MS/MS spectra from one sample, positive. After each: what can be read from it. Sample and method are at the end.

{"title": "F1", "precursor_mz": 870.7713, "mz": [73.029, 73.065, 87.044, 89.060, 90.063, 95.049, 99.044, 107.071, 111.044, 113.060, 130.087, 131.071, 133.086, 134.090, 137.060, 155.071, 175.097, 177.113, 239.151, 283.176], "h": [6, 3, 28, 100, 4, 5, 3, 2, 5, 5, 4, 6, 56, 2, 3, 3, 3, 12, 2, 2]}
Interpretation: By mass alone: 89.060 C4H9O2+, 87.044 C4H7O2+, 73.029 C3H5O2+. Commonly read as 89.060 (polyethylene glycol unit), though other structures fit. No formula scored well. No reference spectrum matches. The spectrum may be mixed. Elutes at 72 s. CE 27.5.

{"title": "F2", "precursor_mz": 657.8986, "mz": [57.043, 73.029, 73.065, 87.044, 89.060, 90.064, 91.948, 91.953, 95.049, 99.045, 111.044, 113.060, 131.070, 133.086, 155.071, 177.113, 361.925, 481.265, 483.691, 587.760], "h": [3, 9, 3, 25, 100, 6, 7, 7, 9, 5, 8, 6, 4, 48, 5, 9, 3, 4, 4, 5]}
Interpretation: By mass alone: 89.060 C4H9O2+, 87.044 C4H7O2+, 73.029 C3H5O2+. Commonly read as 89.060 (polyethylene glycol unit), though other structures fit. No formula scored well. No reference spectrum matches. Elutes at 72 s. CE 27.5.

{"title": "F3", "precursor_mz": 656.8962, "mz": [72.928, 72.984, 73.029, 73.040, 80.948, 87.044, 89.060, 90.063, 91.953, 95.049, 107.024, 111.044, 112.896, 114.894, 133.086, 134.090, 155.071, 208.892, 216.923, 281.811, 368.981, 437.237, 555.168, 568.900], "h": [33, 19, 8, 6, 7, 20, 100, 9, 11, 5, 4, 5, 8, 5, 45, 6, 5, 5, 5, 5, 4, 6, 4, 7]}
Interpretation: By mass alone: 89.060 C4H9O2+, 87.044 C4H7O2+, 73.040 C2H5N2O+, 73.029 C3H5O2+. Commonly read as 89.060 (polyethylene glycol unit), though other structures fit. No formula scored well. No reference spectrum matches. Elutes at 75 s. CE 27.5.

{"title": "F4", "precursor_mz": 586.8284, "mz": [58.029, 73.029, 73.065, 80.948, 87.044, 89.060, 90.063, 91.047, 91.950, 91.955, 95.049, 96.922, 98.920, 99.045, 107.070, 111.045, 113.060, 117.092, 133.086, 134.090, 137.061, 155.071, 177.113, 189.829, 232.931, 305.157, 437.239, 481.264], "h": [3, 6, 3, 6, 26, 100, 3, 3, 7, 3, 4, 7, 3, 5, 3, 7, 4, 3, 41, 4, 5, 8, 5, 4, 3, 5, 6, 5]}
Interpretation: By mass alone: 89.060 C4H9O2+, 87.044 C4H7O2+, 73.029 C3H5O2+. Commonly read as 89.060 (polyethylene glycol unit), though other structures fit. No formula scored well. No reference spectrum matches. The spectrum may be mixed. Elutes at 75 s. CE 27.5.

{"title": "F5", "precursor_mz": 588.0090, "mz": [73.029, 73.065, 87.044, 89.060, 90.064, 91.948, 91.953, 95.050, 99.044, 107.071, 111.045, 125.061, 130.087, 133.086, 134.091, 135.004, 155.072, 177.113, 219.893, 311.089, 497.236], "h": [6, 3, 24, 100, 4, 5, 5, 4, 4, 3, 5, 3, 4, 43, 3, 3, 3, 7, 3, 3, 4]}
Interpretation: By mass alone: 89.060 C4H9O2+, 87.044 C4H7O2+, 73.029 C3H5O2+. Commonly read as 89.060 (polyethylene glycol unit), though other structures fit. No formula scored well. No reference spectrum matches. The spectrum may be mixed. Elutes at 75 s. CE 27.5.

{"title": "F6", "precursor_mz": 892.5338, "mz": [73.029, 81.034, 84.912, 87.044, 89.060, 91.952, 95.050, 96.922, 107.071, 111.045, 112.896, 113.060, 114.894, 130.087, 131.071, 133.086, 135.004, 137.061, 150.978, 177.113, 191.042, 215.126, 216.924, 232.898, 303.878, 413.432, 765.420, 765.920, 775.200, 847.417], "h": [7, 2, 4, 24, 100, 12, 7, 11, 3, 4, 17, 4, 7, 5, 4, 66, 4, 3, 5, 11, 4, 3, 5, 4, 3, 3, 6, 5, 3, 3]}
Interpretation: Reads as multiply charged ion. Another ion of the same compound would help confirm this. Elutes at 77 s. CE 27.5.

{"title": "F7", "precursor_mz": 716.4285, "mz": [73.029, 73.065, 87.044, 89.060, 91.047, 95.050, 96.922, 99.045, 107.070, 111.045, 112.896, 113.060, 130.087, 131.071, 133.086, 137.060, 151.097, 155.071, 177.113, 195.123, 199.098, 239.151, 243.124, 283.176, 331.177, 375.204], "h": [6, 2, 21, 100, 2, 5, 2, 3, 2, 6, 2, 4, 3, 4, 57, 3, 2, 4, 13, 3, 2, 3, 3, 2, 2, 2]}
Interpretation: By mass alone: 89.060 C4H9O2+, 87.044 C4H7O2+, 73.029 C3H5O2+. Commonly read as 89.060 (polyethylene glycol unit), though other structures fit. Ranked ion formulas (unconfirmed): C40H63NO8P+ (97% of fragment height). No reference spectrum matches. The spectrum may be mixed. Elutes at 78 s. CE 27.5.

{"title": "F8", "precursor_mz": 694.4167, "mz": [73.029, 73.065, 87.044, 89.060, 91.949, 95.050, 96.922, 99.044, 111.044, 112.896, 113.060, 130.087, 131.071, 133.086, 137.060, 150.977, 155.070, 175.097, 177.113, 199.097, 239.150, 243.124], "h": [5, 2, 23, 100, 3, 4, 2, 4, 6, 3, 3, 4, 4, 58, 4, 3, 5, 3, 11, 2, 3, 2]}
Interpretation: Ion formula probably C30H64NO16+. Elutes at 78 s. CE 27.5.
Ranked candidates for C30H60O16 [M+NH4]+: 0.12 OCCOCCOCCOCCOCCOCCOCCOC=COCCOCCOCCOCCOCCOCCOCCO (in silico); 0.88 none of these

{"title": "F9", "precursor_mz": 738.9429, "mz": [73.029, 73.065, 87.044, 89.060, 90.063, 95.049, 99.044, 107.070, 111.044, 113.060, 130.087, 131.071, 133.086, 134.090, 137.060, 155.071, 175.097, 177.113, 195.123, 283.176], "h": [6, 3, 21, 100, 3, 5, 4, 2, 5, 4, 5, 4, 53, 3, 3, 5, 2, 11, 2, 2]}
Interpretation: By mass alone: 89.060 C4H9O2+, 87.044 C4H7O2+, 73.029 C3H5O2+. Commonly read as 89.060 (polyethylene glycol unit), though other structures fit. No formula scored well. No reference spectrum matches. Elutes at 78 s. CE 27.5.

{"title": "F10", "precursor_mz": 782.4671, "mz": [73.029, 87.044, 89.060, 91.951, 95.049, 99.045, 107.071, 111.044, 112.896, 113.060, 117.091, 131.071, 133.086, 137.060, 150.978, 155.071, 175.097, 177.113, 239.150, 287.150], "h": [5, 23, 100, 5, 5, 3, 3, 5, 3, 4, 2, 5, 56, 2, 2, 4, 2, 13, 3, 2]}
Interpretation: Reads as multiply charged ion. Another ion of the same compound would help confirm this. The spectrum may be mixed. Elutes at 79 s. CE 27.5.

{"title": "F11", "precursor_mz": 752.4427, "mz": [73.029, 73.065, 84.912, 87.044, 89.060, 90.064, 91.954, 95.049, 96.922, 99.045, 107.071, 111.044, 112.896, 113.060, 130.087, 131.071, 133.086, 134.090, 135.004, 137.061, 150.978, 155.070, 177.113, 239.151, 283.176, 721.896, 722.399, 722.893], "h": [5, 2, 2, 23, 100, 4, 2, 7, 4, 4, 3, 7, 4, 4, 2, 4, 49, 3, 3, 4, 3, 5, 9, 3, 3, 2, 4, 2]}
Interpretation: By mass alone: 89.060 C4H9O2+, 87.044 C4H7O2+, 73.029 C3H5O2+. Commonly read as 89.060 (polyethylene glycol unit), though other structures fit. Ranked ion formulas (unconfirmed): C36H66NO15+ (81% of fragment height). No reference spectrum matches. The spectrum may be mixed. Elutes at 79 s. CE 27.5.

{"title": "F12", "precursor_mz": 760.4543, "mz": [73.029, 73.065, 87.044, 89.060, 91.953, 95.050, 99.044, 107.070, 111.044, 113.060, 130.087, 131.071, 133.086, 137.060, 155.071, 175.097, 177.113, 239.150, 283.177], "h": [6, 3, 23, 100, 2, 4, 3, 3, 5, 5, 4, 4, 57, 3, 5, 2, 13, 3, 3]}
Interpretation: Reads as multiply charged ion. Another ion of the same compound would help confirm this. The spectrum may be mixed. Elutes at 79 s. CE 27.5.

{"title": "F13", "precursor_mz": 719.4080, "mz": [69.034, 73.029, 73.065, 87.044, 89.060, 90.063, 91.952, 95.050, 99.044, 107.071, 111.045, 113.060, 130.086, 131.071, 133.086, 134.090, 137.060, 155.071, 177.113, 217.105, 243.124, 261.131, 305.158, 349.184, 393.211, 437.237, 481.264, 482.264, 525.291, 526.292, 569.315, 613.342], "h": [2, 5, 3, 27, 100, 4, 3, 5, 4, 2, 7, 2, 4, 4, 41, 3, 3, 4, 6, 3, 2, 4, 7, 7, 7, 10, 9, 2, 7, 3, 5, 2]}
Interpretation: By mass alone: 89.060 C4H9O2+, 87.044 C4H7O2+. Commonly read as 89.060 (polyethylene glycol unit), though other structures fit. No formula scored well. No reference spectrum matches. Elutes at 81 s. CE 27.5.

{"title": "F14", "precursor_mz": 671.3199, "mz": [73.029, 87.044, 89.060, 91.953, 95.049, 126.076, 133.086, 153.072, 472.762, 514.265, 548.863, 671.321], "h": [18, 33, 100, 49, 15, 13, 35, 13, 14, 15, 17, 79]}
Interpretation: Likely formula C26H54O17S ([M+H]+, ion C26H55O17S+). This scan alone may not settle the call. Elutes at 82 s. CE 27.5.
Ranked candidates for C26H54O17S [M+H]+: 0.35 O=S(=O)(O)OCCOCCOCCOCCOCCOCCOCCOCCOCCOCCOCCOCCOCCO; 0.65 none of these

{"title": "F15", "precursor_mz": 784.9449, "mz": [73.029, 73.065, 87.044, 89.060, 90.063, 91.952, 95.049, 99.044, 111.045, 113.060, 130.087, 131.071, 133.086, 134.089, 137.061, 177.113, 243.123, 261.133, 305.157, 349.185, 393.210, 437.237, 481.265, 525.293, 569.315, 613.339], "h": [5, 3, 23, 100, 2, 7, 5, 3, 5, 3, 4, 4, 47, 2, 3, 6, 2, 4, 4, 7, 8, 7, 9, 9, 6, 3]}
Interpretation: Reads as multiply charged ion. Another ion of the same compound would help confirm this. Elutes at 82 s. CE 27.5.

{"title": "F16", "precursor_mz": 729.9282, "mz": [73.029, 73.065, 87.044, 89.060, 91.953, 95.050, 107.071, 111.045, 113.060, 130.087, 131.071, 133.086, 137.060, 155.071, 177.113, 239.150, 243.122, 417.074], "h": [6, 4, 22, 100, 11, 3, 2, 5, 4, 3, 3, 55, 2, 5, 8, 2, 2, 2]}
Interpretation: By mass alone: 89.060 C4H9O2+, 87.044 C4H7O2+, 73.029 C3H5O2+. Commonly read as 89.060 (polyethylene glycol unit), though other structures fit. No formula scored well. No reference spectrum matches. The spectrum may be mixed. Elutes at 90 s. CE 27.5.

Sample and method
Organism or sample type: Mus musculus
MS platform: Thermo Q Exactive Orbitrap
Study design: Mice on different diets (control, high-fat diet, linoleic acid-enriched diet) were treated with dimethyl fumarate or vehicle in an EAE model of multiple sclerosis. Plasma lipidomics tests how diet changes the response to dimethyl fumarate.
Material: blood plasma
Medium: control diet
Treatment: dimethyl fumarate
Sample metadata: chromatography: Reversed phase; Thermo Acclaim C30 (150 x 2.1mm,3um); diet: ctrl
Project: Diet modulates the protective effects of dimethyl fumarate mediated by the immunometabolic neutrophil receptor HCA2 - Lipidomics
